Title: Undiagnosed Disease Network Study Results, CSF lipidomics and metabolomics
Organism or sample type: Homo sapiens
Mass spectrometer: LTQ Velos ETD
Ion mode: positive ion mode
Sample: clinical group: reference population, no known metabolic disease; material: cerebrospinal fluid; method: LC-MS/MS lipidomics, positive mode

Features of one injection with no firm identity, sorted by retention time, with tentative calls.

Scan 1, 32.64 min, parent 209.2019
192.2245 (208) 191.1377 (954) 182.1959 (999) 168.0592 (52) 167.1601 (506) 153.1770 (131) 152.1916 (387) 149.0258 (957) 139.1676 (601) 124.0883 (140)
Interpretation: Likely siloxane background ion. This scan alone may not settle the call.

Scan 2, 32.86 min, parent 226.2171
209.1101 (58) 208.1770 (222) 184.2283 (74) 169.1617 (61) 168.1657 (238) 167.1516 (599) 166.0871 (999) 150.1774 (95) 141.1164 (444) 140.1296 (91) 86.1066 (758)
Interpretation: Best ion formula, uncertain: C14H28NO+. This scan alone may not settle the call. Much of the strong signal is not assigned to this ion.

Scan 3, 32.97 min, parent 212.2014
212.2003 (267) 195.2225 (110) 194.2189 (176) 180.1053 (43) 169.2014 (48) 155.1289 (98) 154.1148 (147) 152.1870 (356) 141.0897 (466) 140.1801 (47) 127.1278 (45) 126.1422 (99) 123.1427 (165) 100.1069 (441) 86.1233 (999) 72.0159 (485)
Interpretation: Best ion formula, uncertain: C13H26NO+. Much of the strong signal is not assigned to this ion.

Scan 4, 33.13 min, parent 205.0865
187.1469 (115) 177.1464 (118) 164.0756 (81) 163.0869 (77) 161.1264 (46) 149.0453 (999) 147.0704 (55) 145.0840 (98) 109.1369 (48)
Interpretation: Likely siloxane background ion.

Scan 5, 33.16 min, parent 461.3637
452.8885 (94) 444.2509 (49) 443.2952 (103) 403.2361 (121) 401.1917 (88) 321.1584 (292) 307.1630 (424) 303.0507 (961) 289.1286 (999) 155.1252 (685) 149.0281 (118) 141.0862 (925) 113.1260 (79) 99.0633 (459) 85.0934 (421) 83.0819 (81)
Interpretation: Best ion formula, uncertain: C29H49O4+. Another ion of the same compound would help confirm this. Much of the strong signal is not assigned to this ion.

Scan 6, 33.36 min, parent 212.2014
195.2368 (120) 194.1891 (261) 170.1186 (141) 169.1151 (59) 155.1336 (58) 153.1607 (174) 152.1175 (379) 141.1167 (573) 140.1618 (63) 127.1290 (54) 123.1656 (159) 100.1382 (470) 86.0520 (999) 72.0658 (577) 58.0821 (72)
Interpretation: Best ion formula, uncertain: C13H26NO+. Much of the strong signal is not assigned to this ion.

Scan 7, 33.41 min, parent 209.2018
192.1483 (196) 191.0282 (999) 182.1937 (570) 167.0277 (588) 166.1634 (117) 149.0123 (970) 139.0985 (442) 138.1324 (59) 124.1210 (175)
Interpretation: Best ion formula, uncertain: C13H25N2+. This scan alone may not settle the call. Much of the strong signal is not assigned to this ion.

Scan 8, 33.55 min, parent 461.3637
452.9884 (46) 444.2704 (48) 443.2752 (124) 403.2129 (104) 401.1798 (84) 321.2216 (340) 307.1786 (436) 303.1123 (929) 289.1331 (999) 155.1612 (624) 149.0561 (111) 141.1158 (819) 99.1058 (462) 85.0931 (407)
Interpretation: Best ion formula, uncertain: C29H49O4+. Another ion of the same compound would help confirm this. Much of the strong signal is not assigned to this ion.

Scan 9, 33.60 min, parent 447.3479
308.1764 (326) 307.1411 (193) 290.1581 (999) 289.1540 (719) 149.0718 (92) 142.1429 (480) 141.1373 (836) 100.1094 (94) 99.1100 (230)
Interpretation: Best ion formula, uncertain: C28H47O4+. This scan alone may not settle the call. Much of the strong signal is not assigned to this ion.

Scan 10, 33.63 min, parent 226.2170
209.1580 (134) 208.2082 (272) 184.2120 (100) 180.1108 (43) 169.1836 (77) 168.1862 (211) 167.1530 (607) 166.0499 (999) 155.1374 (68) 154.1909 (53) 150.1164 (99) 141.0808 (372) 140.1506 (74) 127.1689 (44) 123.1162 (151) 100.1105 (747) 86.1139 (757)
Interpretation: Best ion formula, uncertain: C14H28NO+. Much of the strong signal is not assigned to this ion.

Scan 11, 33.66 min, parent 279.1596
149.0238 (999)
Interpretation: Ion C16H23O4+, likely [M+H]+ of C16H22O4; structure open.
Candidates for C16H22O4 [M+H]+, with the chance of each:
- Dibutyl phthalate, CCCCOC(=O)c1ccccc1C(=O)OCCCC: 0.30
- Diisobutyl phthalate, CC(C)COC(=O)c1ccccc1C(=O)OCC(C)C: 0.05
- Octyl hydrogen phthalate, CCCCCCCCOC(=O)c1ccccc1C(=O)O: 0.05
- other: 0.60
Peak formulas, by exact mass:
- 149.0238 C8H5O3+

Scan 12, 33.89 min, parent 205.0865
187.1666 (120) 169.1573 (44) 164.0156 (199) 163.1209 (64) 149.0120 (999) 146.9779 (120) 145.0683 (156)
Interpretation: Best ion formula, uncertain: C12H13O3+. This scan alone may not settle the call. Much of the strong signal is not assigned to this ion.

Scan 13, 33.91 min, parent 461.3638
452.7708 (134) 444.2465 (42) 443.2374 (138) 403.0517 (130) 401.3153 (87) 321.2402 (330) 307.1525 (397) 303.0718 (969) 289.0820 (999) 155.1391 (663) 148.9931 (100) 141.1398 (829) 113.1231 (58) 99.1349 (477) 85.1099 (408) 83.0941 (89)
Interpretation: Best ion formula, uncertain: C29H49O4+. Another ion of the same compound would help confirm this. Much of the strong signal is not assigned to this ion.

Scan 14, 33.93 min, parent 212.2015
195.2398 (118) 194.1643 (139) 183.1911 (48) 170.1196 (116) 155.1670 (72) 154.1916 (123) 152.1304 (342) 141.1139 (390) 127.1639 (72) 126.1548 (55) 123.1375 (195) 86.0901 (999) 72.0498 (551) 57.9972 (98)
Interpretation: Best ion formula, uncertain: C13H26NO+. This scan alone may not settle the call. Much of the strong signal is not assigned to this ion.
